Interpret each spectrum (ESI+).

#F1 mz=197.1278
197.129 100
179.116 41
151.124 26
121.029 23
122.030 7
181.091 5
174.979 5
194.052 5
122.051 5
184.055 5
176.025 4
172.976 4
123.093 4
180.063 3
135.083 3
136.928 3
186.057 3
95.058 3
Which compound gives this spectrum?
Tentative composition C10H17N2O2+. A better scan would help confirm this. It comes off at 0.9 min.

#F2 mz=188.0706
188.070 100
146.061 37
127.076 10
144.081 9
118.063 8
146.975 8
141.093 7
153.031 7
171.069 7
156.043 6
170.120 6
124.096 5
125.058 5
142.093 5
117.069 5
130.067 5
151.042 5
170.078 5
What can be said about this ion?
The ion is C11H10NO2+. It comes off at 0.9 min.

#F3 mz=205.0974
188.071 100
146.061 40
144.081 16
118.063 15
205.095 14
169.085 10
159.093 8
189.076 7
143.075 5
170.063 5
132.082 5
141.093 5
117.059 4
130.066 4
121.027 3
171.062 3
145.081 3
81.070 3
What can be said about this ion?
[M+H]+ of C11H12N2O2, probably Tryptophan, NC(Cc1c[nH]c2ccccc12)C(=O)O. Likely class: Indoles and derivatives. A better scan would help confirm this. Estimated probability 0.87. It comes off at 0.9 min.
Annotated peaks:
- 205.095: precursor
- 188.071: C11H10NO2+
- 146.061: C9H8NO+
- 144.081: C10H10N+
Chance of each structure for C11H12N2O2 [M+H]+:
- Tryptophan, NC(Cc1c[nH]c2ccccc12)C(=O)O, p=87%
- something else, p=13%

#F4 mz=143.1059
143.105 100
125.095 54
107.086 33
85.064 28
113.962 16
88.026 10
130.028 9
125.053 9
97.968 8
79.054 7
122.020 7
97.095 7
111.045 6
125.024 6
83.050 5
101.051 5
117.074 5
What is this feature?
Likely formula C8H14O2 ([M+H]+, ion C8H15O2+). A better scan would help confirm this. Estimated probability 0.85. It comes off at 0.9 min.
Annotated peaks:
- 143.105: precursor
- 125.095: C8H13O+
- 107.086: C8H11+
- 85.064: C5H9O+
- 83.050: C5H7O+
- 79.054: C6H7+
Chance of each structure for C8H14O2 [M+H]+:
- CCCC1CCCC(=O)O1, p=29%
- gamma-Octanolactone, CCCCC1CCC(=O)O1, p=10%
- 6-Methylheptan-2,4-dione, CC(=O)CC(=O)CC(C)C, p=9%
- something else, p=52%

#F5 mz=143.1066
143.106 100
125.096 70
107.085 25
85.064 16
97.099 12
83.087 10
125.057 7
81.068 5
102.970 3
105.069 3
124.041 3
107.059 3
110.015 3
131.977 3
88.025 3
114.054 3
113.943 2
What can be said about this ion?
Likely formula C8H14O2 ([M+H]+, ion C8H15O2+). A better scan would help confirm this. Estimated probability 0.92. It comes off at 0.9 min.
Annotated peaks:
- 143.106: precursor
- 125.096: C8H13O+
- 107.085: C8H11+
- 85.064: C5H9O+
Chance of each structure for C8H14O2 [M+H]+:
- gamma-Octanolactone, CCCCC1CCC(=O)O1, p=9%
- 3,6-Octanedione, CCC(=O)CCC(=O)CC, p=4%
- 6-methylheptane-2,5-dione, CC(=O)CCC(=O)C(C)C, p=3%
- 3-methylheptane-2,6-dione, CC(=O)CCC(C)C(C)=O, p=3%
- 2,5-Octanedione, CCCC(=O)CCC(C)=O, p=3%
- something else, p=78%

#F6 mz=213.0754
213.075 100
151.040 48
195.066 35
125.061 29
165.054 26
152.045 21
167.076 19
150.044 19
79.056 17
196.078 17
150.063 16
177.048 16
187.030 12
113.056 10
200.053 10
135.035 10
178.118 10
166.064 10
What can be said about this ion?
Tentative composition C10H13O5+. It comes off at 0.9 min.

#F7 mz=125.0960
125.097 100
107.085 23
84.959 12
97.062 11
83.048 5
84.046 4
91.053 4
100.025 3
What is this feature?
Likely formula C8H12O ([M+H]+, ion C8H13O+). A better scan would help confirm this. Estimated probability 0.84. It comes off at 0.9 min.
Annotated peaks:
- 125.097: precursor
- 107.085: C8H11+
- 91.053: C7H7+
- 83.048: C5H7O+

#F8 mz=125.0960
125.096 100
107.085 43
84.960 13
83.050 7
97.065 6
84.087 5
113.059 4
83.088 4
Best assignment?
Likely formula C8H12O ([M+H]+, ion C8H13O+). Likely class: Organooxygen compounds. Estimated probability 0.87. It comes off at 0.9 min.
Annotated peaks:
- 125.096: precursor
- 107.085: C8H11+
- 97.065: C6H9O+
- 83.050: C5H7O+
Chance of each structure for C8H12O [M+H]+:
- 3,6-dimethylcyclohex-3-en-1-one, CC1=CCC(C)C(=O)C1, p=9%
- 6-Methyl-3,5-heptadien-2-one, CC(=O)C=CC=C(C)C, p=9%
- 4,6-dimethylcyclohex-3-en-1-one, CC1=CCC(=O)C(C)C1, p=5%
- 3,5,5-trimethyl-2-cyclopenten-1-one, CC1=CC(=O)C(C)(C)C1, p=3%
- something else, p=74%

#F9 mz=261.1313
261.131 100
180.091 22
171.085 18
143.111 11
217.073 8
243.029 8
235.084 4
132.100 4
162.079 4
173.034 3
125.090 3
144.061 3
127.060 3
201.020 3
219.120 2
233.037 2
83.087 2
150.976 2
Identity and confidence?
Tentative composition C10H22NaO6+. This ion alone may not settle the call. It comes off at 1.0 min.

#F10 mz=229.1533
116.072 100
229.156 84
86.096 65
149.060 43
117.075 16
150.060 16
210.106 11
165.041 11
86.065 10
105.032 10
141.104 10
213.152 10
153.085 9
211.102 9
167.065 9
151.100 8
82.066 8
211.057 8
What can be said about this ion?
The ion is C11H21N2O3+. A better scan would help confirm this. It comes off at 1.0 min.

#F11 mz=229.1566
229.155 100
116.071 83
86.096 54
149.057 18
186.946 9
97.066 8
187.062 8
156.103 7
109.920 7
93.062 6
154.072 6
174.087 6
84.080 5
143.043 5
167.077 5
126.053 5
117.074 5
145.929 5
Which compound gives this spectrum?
Fragments with one fitting formula: 156.103 C8H14NO2+, 116.071 C5H10NO2+. No confident formula. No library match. It comes off at 1.0 min.

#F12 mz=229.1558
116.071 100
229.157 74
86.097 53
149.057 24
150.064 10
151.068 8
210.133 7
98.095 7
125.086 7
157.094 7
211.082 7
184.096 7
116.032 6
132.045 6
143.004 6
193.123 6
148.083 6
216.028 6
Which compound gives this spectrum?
Fragments with one fitting formula: 116.071 C5H10NO2+, 86.097 C5H12N+. Often a marker: 86.097 (leucine or isoleucine immonium); isomers are possible. Tentative formulas, best first: C11H21N2O3+ (score 0.09, explains 34%). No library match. It comes off at 1.0 min.

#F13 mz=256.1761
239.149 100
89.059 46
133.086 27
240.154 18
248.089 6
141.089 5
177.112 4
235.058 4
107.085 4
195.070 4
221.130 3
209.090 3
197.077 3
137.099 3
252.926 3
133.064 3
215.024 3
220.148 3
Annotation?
Tentative composition C10H26NO6+. This ion alone may not settle the call. Estimated probability 0.72. It comes off at 1.0 min.
Annotated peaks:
- 239.149: C10H23O6+
- 177.112: C8H17O4+
- 133.086: C6H13O3+
- 107.085: C8H11+
- 89.059: C4H9O2+

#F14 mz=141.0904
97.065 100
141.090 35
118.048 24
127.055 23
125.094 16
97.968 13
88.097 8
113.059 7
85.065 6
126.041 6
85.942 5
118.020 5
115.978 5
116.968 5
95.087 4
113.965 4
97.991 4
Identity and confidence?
The ion is C8H13O2+. A better scan would help confirm this. Estimated probability 0.97. It comes off at 1.1 min.
Annotated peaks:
- 141.090: precursor
- 113.059: C6H9O2+
- 97.065: C6H9O+
- 85.065: C5H9O+

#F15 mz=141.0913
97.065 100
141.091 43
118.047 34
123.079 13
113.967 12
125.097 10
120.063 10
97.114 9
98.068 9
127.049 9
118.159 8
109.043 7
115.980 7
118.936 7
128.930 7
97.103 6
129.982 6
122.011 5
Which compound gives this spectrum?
The ion is C8H13O2+. A better scan would help confirm this. Estimated probability 0.97. It comes off at 1.1 min.
Annotated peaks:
- 141.091: precursor
- 97.065: C6H9O+

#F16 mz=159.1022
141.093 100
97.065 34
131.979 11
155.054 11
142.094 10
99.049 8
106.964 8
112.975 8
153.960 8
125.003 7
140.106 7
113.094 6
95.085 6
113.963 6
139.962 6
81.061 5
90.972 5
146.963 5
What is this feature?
The ion is C8H15O3+. A better scan would help confirm this. It comes off at 1.1 min.

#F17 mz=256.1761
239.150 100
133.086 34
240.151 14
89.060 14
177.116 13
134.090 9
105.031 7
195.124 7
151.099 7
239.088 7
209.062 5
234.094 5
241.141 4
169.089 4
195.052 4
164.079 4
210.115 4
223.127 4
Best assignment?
Tentative composition C10H26NO6+. This ion alone may not settle the call. Estimated probability 0.76. It comes off at 1.1 min.
Annotated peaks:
- 239.150: C10H23O6+
- 133.086: C6H13O3+
- 89.060: C4H9O2+

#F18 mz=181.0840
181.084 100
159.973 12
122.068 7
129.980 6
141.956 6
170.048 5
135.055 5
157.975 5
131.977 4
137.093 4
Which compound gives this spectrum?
Reads as inorganic or metal-containing ion. A better scan would help confirm this. Estimated probability 0.77. It comes off at 1.1 min.

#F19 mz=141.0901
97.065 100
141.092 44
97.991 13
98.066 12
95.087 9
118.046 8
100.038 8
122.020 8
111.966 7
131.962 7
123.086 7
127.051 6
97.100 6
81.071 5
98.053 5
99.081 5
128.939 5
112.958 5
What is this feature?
The ion is C8H13O2+. A better scan would help confirm this. Estimated probability 0.95. It comes off at 1.1 min.
Annotated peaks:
- 141.092: precursor
- 99.081: C6H11O+
- 97.065: C6H9O+

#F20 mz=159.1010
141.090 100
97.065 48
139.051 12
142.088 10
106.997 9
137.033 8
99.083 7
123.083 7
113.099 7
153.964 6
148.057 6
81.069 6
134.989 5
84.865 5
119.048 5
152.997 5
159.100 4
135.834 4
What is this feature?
Likely formula C8H14O3 ([M+H]+, ion C8H15O3+). A better scan would help confirm this. Estimated probability 0.81. It comes off at 1.1 min.
Annotated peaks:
- 159.100: precursor
- 141.090: C8H13O2+
- 97.065: C6H9O+
- 81.069: C6H9+

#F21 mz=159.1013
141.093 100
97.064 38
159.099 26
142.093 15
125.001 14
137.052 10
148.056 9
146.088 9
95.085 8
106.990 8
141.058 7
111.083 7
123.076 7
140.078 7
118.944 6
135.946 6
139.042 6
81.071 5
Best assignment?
The ion is C8H15O3+. A better scan would help confirm this. It comes off at 1.2 min.

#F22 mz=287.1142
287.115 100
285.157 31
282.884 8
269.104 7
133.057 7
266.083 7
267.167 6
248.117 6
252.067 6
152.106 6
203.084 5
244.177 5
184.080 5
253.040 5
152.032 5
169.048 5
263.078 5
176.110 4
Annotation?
Losses from the precursor: H2O to 269.104. No confident formula. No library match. It comes off at 1.2 min.

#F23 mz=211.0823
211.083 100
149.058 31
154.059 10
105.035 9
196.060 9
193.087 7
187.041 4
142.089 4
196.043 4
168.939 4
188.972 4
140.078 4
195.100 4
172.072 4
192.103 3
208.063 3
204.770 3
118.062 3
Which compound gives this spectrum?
Tentative composition C8H11N4O3+. The call may need more than this one scan. It comes off at 1.3 min.

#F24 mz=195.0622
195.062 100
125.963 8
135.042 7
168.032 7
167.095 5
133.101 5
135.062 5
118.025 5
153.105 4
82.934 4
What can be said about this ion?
Tentative composition C8H12NaO4+. A better scan would help confirm this. It comes off at 1.3 min.

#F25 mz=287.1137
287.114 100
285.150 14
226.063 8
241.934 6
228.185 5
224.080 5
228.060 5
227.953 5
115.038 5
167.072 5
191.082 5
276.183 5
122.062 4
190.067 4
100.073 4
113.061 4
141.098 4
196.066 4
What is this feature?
Fragments with one fitting formula: 115.038 C5H7O3+. No confident formula. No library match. It comes off at 1.3 min.

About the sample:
Organism: Homo sapiens
MS platform: maXis
Preparation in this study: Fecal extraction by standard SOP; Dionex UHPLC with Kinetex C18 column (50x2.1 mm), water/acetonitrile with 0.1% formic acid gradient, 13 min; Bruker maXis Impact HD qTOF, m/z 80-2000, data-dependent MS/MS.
Material: feces
Study: Danone fermentation study
Keywords: fecal, fermentation, fermented foods
